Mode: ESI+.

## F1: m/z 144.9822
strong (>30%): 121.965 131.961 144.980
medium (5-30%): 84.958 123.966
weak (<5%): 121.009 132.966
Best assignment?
Likely inorganic or metal-containing ion. Retention time: 7.4 min.

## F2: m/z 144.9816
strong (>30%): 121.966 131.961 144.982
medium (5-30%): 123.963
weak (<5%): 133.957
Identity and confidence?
Likely inorganic or metal-containing ion. Retention time: 7.6 min.

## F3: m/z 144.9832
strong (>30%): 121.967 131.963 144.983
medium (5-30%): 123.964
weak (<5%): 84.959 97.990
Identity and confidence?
Likely inorganic or metal-containing ion. Retention time: 7.4 min.

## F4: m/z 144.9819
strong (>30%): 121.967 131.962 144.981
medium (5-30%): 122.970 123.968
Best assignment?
Likely inorganic or metal-containing ion. Retention time: 7.5 min.

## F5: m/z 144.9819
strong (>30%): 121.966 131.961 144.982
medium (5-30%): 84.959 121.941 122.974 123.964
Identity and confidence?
Likely inorganic or metal-containing ion. Retention time: 7.4 min.

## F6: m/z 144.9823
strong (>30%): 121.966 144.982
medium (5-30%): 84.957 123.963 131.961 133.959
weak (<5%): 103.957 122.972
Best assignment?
Likely inorganic or metal-containing ion. Retention time: 7.5 min.

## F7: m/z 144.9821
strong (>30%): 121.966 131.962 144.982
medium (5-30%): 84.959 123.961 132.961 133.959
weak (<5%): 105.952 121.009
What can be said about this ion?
Likely inorganic or metal-containing ion. Retention time: 7.6 min.

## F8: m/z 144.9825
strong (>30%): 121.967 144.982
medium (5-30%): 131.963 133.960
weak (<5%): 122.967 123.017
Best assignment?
Likely inorganic or metal-containing ion. Retention time: 7.4 min.

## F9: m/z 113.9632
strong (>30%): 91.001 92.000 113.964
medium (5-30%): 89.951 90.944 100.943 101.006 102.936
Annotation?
Likely inorganic or metal-containing ion. This scan alone may not settle the call. Retention time: 7.4 min.

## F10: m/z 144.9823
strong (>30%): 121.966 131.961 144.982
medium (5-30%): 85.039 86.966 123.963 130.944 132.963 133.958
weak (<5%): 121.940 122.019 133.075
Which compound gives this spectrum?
Likely inorganic or metal-containing ion. Retention time: 7.5 min.

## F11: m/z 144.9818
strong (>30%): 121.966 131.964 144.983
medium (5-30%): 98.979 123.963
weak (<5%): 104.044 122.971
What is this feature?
Likely inorganic or metal-containing ion. Retention time: 7.4 min.

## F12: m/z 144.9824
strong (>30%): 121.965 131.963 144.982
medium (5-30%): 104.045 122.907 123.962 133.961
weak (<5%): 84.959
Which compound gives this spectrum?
Likely inorganic or metal-containing ion. Retention time: 7.5 min.

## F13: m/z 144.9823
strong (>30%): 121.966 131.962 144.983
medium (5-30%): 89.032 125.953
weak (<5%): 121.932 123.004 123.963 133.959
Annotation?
Likely inorganic or metal-containing ion. Retention time: 7.4 min.

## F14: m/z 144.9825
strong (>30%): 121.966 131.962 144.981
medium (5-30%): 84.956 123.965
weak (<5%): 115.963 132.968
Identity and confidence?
Likely inorganic or metal-containing ion. Retention time: 7.6 min.

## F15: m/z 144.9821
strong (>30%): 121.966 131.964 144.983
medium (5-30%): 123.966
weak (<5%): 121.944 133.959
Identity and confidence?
Likely inorganic or metal-containing ion. Retention time: 7.6 min.

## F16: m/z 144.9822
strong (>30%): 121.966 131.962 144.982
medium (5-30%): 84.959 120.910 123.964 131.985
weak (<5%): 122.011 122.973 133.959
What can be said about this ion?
Likely inorganic or metal-containing ion. Retention time: 7.4 min.

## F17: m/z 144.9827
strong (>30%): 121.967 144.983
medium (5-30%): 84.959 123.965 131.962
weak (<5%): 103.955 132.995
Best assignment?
Likely inorganic or metal-containing ion. Retention time: 7.5 min.

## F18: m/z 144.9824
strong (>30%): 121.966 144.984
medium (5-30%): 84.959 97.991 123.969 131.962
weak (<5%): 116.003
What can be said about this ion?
Likely inorganic or metal-containing ion. Retention time: 7.5 min.

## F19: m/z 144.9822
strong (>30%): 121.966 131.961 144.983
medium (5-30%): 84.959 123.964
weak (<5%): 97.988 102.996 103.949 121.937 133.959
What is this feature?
Likely inorganic or metal-containing ion. Retention time: 7.4 min.

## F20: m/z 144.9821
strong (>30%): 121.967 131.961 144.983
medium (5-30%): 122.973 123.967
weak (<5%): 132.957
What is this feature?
Likely inorganic or metal-containing ion. Retention time: 7.5 min.

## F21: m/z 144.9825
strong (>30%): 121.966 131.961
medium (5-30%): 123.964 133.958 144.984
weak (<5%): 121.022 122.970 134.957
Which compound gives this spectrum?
Likely inorganic or metal-containing ion. Retention time: 7.5 min.

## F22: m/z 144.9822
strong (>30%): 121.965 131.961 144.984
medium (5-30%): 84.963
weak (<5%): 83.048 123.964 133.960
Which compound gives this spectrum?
Likely inorganic or metal-containing ion. Retention time: 7.4 min.

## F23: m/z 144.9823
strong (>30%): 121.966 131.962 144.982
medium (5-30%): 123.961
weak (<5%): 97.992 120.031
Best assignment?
Likely inorganic or metal-containing ion. Retention time: 7.5 min.

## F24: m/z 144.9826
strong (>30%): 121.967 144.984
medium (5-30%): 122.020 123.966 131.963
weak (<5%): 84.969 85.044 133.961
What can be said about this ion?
Likely inorganic or metal-containing ion. Retention time: 7.6 min.

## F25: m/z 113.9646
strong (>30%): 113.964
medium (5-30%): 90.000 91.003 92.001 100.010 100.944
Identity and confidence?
Likely inorganic or metal-containing ion. This scan alone may not settle the call. Retention time: 7.5 min.

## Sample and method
Organism or sample type: Citrus sinensis
Mass spectrometer: maXis 4G
Strain: Valencia orange
Material: leaf
Extract: ethanol
Dataset: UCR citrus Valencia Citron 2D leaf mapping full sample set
